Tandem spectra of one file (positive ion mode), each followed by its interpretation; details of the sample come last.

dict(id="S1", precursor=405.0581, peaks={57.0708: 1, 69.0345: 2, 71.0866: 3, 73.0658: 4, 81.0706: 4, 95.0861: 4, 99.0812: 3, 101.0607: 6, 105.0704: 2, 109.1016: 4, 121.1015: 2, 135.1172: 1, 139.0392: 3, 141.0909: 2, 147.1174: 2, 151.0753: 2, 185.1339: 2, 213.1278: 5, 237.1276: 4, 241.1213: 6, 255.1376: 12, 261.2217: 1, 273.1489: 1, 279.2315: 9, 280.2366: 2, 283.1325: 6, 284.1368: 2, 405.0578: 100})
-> By mass alone: 147.1174 C11H15+, 135.1172 C10H15+, 121.1015 C9H13+, 109.1016 C8H13+, 105.0704 C8H9+, 101.0607 C5H9O2+, 99.0812 C6H11O+, 95.0861 C7H11+, 81.0706 C6H9+, 73.0658 C4H9O+, 71.0866 C5H11+, 69.0345 C4H5O+, 57.0708 C4H9+. No confident formula. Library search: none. RT = 772 s

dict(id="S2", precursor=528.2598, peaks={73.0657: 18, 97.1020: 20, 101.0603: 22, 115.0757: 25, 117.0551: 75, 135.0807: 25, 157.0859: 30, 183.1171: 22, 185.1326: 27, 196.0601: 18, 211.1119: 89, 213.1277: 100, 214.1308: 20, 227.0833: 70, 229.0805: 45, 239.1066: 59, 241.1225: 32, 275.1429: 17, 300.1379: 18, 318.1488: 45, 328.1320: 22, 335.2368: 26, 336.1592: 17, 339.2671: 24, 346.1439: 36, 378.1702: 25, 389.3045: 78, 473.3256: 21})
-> Ion formula probably C29H38NO8+. This ion alone may not settle the call. (p = 0.56). RT = 773 s.
Annotated peaks: 378.1702 C23H24NO4+ (C6H14O4 lost); 346.1439 C19H22O6+•; 336.1592 C21H22NO3+ (C8H16O5 lost); 335.2368 C24H31O+ (C5H7NO7 lost); 328.1320 C19H20O5+•; 318.1488 C21H20NO2+; 300.1379 C18H20O4+•; 275.1429 C20H19O+; 241.1225 C16H17O2+; 239.1066 C16H15O2+; 213.1277 C15H17O+; 211.1119 C15H15O+; 185.1326 C14H17+; 183.1171 C14H15+; 157.0859 C8H13O3+; 135.0807 C9H11O+; 117.0551 C5H9O3+; 115.0757 C6H11O2+; 101.0603 C5H9O2+; 97.1020 C7H13+; 73.0657 C4H9O+

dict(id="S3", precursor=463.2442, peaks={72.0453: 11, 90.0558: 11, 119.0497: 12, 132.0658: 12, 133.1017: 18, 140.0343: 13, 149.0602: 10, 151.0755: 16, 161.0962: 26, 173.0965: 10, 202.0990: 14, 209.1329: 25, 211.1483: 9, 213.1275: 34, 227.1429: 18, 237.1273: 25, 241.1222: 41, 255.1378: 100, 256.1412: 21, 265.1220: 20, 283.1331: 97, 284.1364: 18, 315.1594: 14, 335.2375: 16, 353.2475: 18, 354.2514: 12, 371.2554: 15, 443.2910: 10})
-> Ion formula probably C24H35N2O7+. (p = 0.56). RT = 772 s.
Annotated peaks: 315.1594 C19H23O4+ (C5H12N2O3 lost); 283.1331 C18H19O3+ (C6H16N2O4 lost); 255.1378 C17H19O2+; 241.1222 C16H17O2+; 237.1273 C17H17O+; 227.1429 C16H19O+; 213.1275 C15H17O+; 211.1483 C16H19+; 209.1329 C16H17+; 202.0990 C13H14O2+•; 173.0965 C12H13O+; 161.0962 C11H13O+; 151.0755 C9H11O2+; 149.0602 C9H9O2+; 140.0343 C6H6NO3+; 133.1017 C10H13+; 132.0658 C5H10NO3+; 119.0497 C8H7O+; 90.0558 C3H8NO2+; 72.0453 C3H6NO+

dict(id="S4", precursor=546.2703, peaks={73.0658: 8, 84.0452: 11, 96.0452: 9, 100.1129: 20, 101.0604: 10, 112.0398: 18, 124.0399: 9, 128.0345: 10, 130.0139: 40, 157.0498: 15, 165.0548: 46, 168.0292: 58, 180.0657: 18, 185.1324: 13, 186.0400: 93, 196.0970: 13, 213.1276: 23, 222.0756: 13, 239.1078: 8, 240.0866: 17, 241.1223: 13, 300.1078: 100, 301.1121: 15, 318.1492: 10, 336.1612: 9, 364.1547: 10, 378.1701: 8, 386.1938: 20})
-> Ion formula probably C29H40NO9+. A better scan would help confirm this. (p = 0.74). RT = 767 s.
Annotated peaks: 386.1938 C19H30O8+•; 364.1547 C19H24O7+•; 336.1612 C21H22NO3+; 300.1078 C13H18NO7+; 241.1223 C16H17O2+; 240.0866 C11H14NO5+; 239.1078 C16H15O2+; 213.1276 C15H17O+; 196.0970 C10H14NO3+; 186.0400 C7H8NO5+; 185.1324 C14H17+; 180.0657 C9H10NO3+; 168.0292 C7H6NO4+; 165.0548 C9H9O3+; 157.0498 C7H9O4+; 130.0139 C4H4NO4+; 128.0345 C5H6NO3+; 124.0399 C6H6NO2+; 112.0398 C5H6NO2+; 101.0604 C5H9O2+; 100.1129 C6H14N+; 96.0452 C5H6NO+; 84.0452 C4H6NO+; 73.0658 C4H9O+

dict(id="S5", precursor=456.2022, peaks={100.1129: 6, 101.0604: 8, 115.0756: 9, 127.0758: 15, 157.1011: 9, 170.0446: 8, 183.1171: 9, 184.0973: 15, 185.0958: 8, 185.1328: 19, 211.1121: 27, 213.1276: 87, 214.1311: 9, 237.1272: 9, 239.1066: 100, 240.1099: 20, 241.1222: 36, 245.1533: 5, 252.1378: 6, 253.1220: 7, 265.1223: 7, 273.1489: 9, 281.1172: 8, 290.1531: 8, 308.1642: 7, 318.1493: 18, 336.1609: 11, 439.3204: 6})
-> Ion formula probably C25H30NO7+. This ion alone may not settle the call. (p = 0.66). RT = 773 s.
Annotated peaks: 336.1609 C21H22NO3+ (C4H8O4 lost); 318.1493 C21H20NO2+ (C4H10O5 lost); 281.1172 C18H17O3+ (C7H13NO4 lost); 273.1489 C17H21O3+ (C8H9NO4 lost); 265.1223 C18H17O2+ (C7H13NO5 lost); 241.1222 C16H17O2+; 239.1066 C16H15O2+; 237.1272 C17H17O+; 213.1276 C15H17O+; 211.1121 C15H15O+; 185.1328 C14H17+; 184.0973 C9H14NO3+; 183.1171 C14H15+; 170.0446 C7H8NO4+; 157.1011 C12H13+; 127.0758 C7H11O2+; 115.0756 C6H11O2+; 101.0604 C5H9O2+; 100.1129 C6H14N+

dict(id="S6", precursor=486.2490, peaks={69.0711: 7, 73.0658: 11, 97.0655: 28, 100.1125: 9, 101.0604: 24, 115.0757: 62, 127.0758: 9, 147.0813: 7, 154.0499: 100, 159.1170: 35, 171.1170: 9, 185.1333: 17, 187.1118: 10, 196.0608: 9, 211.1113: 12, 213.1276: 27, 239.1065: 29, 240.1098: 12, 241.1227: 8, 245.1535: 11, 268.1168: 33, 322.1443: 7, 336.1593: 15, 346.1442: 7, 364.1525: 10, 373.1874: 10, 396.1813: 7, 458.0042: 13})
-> C27H36NO7+; most likely C27H35NO7 as [M+H]+. No structure assigned. (p = 0.77). RT = 769 s.
Annotated peaks: 396.1813 C23H26NO5+ (C4H10O2 lost); 364.1525 C19H24O7+•; 336.1593 C21H22NO3+ (C6H14O4 lost); 322.1443 C20H20NO3+ (C7H16O4 lost); 245.1535 C16H21O2+; 241.1227 C16H17O2+; 239.1065 C16H15O2+; 213.1276 C15H17O+; 196.0608 C9H10NO4+; 187.1118 C13H15O+; 185.1333 C14H17+; 171.1170 C13H15+; 159.1170 C12H15+; 154.0499 C7H8NO3+; 147.0813 C10H11O+; 127.0758 C7H11O2+; 115.0757 C6H11O2+; 101.0604 C5H9O2+; 100.1125 C6H14N+; 97.0655 C6H9O+; 73.0658 C4H9O+; 69.0711 C5H9+

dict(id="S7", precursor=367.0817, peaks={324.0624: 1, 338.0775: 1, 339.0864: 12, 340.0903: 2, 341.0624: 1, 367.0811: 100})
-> Ion formula probably C20H15O7+. (p = 0.61). RT = 771 s.
Annotated peaks: 367.0811 C20H15O7+ precursor; 339.0864 C19H15O6+ (CO lost)
Structure candidates for C20H14O7 [M+H]+, most likely first: 6,8-O-Dimethylversicolorin A, COc1cc(OC)c2c(c1)C(=O)c1cc3c(c(O)c1C2=O)C1C=COC1O3 23%; 6-deoxybikaverin, COC1=CC(=O)c2c(cc3oc4cc(OC)cc(C)c4c(=O)c3c2O)C1=O 6%; other 71%

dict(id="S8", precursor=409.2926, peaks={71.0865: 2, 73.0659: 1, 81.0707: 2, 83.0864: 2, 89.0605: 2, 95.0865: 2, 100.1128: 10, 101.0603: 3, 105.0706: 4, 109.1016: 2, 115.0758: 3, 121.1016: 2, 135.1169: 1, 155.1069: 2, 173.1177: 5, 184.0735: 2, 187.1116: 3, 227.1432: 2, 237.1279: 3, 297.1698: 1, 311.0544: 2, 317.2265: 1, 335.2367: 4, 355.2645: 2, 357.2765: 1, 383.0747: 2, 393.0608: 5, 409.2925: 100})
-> By mass alone: 135.1169 C10H15+, 121.1016 C9H13+, 115.0758 C6H11O2+, 109.1016 C8H13+, 105.0706 C8H9+, 101.0603 C5H9O2+, 100.1128 C6H14N+, 95.0865 C7H11+, 89.0605 C4H9O2+, 83.0864 C6H11+, 81.0707 C6H9+, 71.0865 C5H11+. No confident formula. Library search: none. RT = 771 s

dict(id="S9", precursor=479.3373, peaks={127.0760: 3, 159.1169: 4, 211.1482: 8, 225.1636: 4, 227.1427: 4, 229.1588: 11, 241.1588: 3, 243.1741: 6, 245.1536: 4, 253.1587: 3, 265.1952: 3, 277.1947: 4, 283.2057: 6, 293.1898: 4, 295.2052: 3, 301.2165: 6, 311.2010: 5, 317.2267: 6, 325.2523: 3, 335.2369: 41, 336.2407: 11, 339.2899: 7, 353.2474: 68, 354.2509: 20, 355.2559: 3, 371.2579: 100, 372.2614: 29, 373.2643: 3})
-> C28H47O6+; most likely C28H46O6 as [M+H]+. No structure assigned. Some main peaks are unassigned, so the spectrum may be mixed. RT = 774 s

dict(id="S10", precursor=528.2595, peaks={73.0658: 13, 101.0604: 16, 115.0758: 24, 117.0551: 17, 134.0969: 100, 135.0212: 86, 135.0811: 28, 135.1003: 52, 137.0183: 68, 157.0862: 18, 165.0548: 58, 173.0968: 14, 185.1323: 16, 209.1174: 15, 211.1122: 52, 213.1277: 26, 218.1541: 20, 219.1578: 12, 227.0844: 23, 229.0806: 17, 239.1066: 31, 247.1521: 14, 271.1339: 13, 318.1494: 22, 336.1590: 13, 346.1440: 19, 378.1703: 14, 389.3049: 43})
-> Ion formula probably C29H38NO8+. This ion alone may not settle the call. (p = 0.64). RT = 762 s.
Annotated peaks: 378.1703 C23H24NO4+ (C6H14O4 lost); 346.1440 C19H22O6+•; 336.1590 C18H24O6+•; 318.1494 C21H20NO2+; 271.1339 C17H19O3+; 239.1066 C16H15O2+; 218.1541 C14H20NO+; 213.1277 C15H17O+; 211.1122 C15H15O+; 209.1174 C12H17O3+; 185.1323 C14H17+; 173.0968 C12H13O+; 165.0548 C9H9O3+; 157.0862 C8H13O3+; 135.0811 C9H11O+; 134.0969 C9H12N+; 117.0551 C5H9O3+; 115.0758 C6H11O2+; 101.0604 C5H9O2+; 73.0658 C4H9O+

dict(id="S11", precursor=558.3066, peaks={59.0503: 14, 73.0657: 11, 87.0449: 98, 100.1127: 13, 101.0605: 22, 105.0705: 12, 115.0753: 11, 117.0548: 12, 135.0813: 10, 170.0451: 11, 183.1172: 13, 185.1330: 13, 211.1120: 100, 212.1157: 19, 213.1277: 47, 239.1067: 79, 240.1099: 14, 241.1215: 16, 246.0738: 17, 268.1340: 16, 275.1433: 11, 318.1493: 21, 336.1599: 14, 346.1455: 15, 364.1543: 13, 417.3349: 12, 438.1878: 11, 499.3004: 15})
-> Ion formula probably C31H44NO8+. (p = 0.61). RT = 765 s.
Annotated peaks: 364.1543 C19H24O7+•; 336.1599 C21H22NO3+; 275.1433 C20H19O+; 268.1340 C17H18NO2+; 246.0738 C10H14O7+•; 239.1067 C16H15O2+; 213.1277 C15H17O+; 211.1120 C15H15O+; 185.1330 C14H17+; 183.1172 C14H15+; 170.0451 C7H8NO4+; 135.0813 C9H11O+; 117.0548 C5H9O3+; 115.0753 C6H11O2+; 105.0705 C8H9+; 101.0605 C5H9O2+; 100.1127 C6H14N+; 87.0449 C4H7O2+; 73.0657 C4H9O+; 59.0503 C3H7O+

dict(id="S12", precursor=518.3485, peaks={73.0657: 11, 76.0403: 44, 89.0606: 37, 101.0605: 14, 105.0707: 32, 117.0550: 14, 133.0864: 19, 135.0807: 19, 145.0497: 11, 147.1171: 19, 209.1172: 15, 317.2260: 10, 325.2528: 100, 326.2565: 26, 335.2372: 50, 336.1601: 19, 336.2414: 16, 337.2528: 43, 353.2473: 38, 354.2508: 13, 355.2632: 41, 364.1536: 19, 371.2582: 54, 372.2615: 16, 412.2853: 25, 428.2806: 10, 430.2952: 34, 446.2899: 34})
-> By mass alone: 147.1171 C11H15+, 133.0864 C6H13O3+, 117.0550 C5H9O3+, 105.0707 C8H9+, 101.0605 C5H9O2+, 89.0606 C4H9O2+, 76.0403 C2H6NO2+, 73.0657 C4H9O+. No confident formula. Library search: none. RT = 768 s

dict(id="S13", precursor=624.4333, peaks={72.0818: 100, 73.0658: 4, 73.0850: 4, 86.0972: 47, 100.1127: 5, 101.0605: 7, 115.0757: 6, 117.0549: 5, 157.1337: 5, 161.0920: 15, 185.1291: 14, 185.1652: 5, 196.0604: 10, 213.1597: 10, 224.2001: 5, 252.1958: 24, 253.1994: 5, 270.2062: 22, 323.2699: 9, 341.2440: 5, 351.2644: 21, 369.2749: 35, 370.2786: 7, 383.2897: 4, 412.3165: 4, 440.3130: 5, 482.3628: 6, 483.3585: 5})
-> Ion formula probably C32H58N5O7+. A better scan would help confirm this. (p = 0.70). RT = 772 s.
Annotated peaks: 483.3585 C30H47N2O3+ (C2H11N3O4 lost); 440.3130 C23H42N3O5+ (C9H16N2O2 lost); 412.3165 C17H42N5O6+; 341.2440 C18H33N2O4+; 323.2699 C19H35N2O2+; 252.1958 C15H26NO2+; 213.1597 C11H21N2O2+; 196.0604 C9H10NO4+; 185.1652 C10H21N2O+; 185.1291 C9H17N2O2+; 161.0920 C6H13N2O3+; 157.1337 C8H17N2O+; 117.0549 C5H9O3+; 115.0757 C6H11O2+; 101.0605 C5H9O2+; 100.1127 C6H14N+; 86.0972 C5H12N+; 73.0658 C4H9O+; 72.0818 C4H10N+

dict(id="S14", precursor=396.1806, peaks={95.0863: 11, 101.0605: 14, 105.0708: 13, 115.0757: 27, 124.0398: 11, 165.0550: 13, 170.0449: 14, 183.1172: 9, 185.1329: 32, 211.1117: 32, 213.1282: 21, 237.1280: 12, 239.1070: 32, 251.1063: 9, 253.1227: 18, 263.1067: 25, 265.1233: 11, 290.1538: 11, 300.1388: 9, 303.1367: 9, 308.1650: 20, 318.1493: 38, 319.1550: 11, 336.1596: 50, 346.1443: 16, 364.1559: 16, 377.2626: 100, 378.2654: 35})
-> Ion formula probably C23H26NO5+. (p = 0.61). RT = 767 s.
Annotated peaks: 364.1559 C22H22NO4+ (CH4O lost); 346.1443 C22H20NO3+ (CH6O2 lost); 336.1596 C21H22NO3+ (C2H4O2 lost); 318.1493 C21H20NO2+ (C2H6O3 lost); 308.1650 C20H22NO2+ (C3H4O3 lost); 300.1388 C21H18NO+ (C2H8O4 lost); 290.1538 C20H20NO+ (C3H6O4 lost); 265.1233 C18H17O2+ (C5H9NO3 lost); 263.1067 C18H15O2+ (C5H11NO3 lost); 253.1227 C17H17O2+ (C6H9NO3 lost); 239.1070 C16H15O2+ (C7H11NO3 lost); 237.1280 C17H17O+ (C6H9NO4 lost); 213.1282 C15H17O+ (C8H9NO4 lost); 211.1117 C15H15O+ (C8H11NO4 lost); 185.1329 C14H17+; 183.1172 C14H15+; 170.0449 C7H8NO4+; 165.0550 C9H9O3+; 124.0398 C6H6NO2+; 115.0757 C6H11O2+; 105.0708 C8H9+; 101.0605 C5H9O2+; 95.0863 C7H11+

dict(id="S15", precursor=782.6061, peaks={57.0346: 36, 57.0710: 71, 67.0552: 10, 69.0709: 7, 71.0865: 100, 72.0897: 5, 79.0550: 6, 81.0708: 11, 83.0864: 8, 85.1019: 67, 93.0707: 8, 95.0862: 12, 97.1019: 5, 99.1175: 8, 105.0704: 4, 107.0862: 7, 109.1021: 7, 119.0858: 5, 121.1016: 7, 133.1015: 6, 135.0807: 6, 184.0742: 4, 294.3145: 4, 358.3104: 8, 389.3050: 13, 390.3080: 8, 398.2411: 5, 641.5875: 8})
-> Ion formula probably C45H85NO7P+. Likely class: Glycerophospholipids. (p = 0.78). RT = 773 s.
Annotated peaks: 641.5875 C43H77O3+ (C2H8NO4P lost); 389.3050 C25H41O3+; 358.3104 C24H40NO+; 184.0742 C5H15NO4P+; 135.0807 C9H11O+; 133.1015 C10H13+; 121.1016 C9H13+; 119.0858 C9H11+; 109.1021 C8H13+; 107.0862 C8H11+; 105.0704 C8H9+; 99.1175 C7H15+; 97.1019 C7H13+; 95.0862 C7H11+; 93.0707 C7H9+; 85.1019 C6H13+; 83.0864 C6H11+; 81.0708 C6H9+; 79.0550 C6H7+; 71.0865 C5H11+; 69.0709 C5H9+; 67.0552 C5H7+; 57.0710 C4H9+; 57.0346 C3H5O+

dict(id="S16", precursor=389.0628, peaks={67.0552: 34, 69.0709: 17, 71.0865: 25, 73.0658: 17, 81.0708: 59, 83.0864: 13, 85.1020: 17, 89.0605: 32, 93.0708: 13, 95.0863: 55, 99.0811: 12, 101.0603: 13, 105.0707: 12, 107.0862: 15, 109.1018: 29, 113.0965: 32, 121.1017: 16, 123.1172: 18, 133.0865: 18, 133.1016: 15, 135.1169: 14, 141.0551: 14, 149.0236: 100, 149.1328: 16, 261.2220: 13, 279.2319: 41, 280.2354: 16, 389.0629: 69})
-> By mass alone: 149.1328 C11H17+, 141.0551 C7H9O3+, 135.1169 C10H15+, 133.1016 C10H13+, 133.0865 C6H13O3+, 123.1172 C9H15+, 121.1017 C9H13+, 113.0965 C7H13O+, 109.1018 C8H13+, 107.0862 C8H11+, 105.0707 C8H9+, 101.0603 C5H9O2+, 99.0811 C6H11O+, 95.0863 C7H11+, 93.0708 C7H9+, 89.0605 C4H9O2+, 85.1020 C6H13+, 83.0864 C6H11+, 81.0708 C6H9+, 73.0658 C4H9O+, 71.0865 C5H11+, 67.0552 C5H7+. Formula candidates: C15H18O10P+, score 0.23; C18H17N2O4S2+, score 0.08. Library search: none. RT = 773 s

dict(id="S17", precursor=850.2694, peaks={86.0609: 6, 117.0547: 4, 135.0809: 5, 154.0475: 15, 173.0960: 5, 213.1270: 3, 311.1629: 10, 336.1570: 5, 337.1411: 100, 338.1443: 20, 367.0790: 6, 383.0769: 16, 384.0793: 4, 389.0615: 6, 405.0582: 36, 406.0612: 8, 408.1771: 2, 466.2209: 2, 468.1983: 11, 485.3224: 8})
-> By mass alone: 135.0809 C9H11O+, 86.0609 C4H8NO+. No confident formula. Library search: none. RT = 769 s

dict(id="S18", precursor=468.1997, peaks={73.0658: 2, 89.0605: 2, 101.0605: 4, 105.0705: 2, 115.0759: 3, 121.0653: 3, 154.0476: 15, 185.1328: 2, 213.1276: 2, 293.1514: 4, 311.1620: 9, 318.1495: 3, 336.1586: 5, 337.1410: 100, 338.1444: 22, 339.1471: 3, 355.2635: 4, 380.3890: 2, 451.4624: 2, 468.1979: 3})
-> C24H31NNaO7+; most likely C24H31NO7 as [M+Na]+. No structure assigned. (p = 0.87). RT = 766 s.
Annotated peaks: 468.1979 C24H31NNaO7+ precursor; 337.1410 C19H22NaO4+ (C5H9NO3 lost); 336.1586 C19H23NNaO3+ (C5H8O4 lost); 311.1620 C18H24NaO3+ (C6H7NO4 lost); 293.1514 C18H22NaO2+ (C6H9NO5 lost); 154.0476 C5H9NNaO3+

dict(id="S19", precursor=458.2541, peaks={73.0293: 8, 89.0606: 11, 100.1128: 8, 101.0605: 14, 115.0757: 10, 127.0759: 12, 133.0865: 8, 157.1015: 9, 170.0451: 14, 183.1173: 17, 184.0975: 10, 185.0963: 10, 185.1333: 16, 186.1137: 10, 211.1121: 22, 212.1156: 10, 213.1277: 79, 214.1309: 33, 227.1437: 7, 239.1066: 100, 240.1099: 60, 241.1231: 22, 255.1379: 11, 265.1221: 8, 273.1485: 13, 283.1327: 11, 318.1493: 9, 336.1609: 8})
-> Ion formula probably C26H36NO6+. (p = 0.65). RT = 768 s.
Annotated peaks: 283.1327 C18H19O3+ (C8H17NO3 lost); 273.1485 C17H21O3+ (C9H15NO3 lost); 265.1221 C18H17O2+ (C8H19NO4 lost); 255.1379 C17H19O2+; 241.1231 C16H17O2+; 239.1066 C16H15O2+; 227.1437 C16H19O+; 213.1277 C15H17O+; 211.1121 C15H15O+; 186.1137 C9H16NO3+; 185.1333 C14H17+; 185.0963 C13H13O+; 184.0975 C9H14NO3+; 183.1173 C14H15+; 170.0451 C7H8NO4+; 157.1015 C12H13+; 127.0759 C7H11O2+; 115.0757 C6H11O2+; 101.0605 C5H9O2+; 100.1128 C6H14N+; 73.0293 C3H5O2+

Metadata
Species: Fusarium fujikuroi
Acquired on: Q Exactive
This injection: medium: low-nitrogen ICI medium (6 mM NH4NO3); treatment: conditioned medium of R. solanacearum ΔrmyA mutant (no ralsolamycin); material: culture extract
Study: Fusarium
Accession: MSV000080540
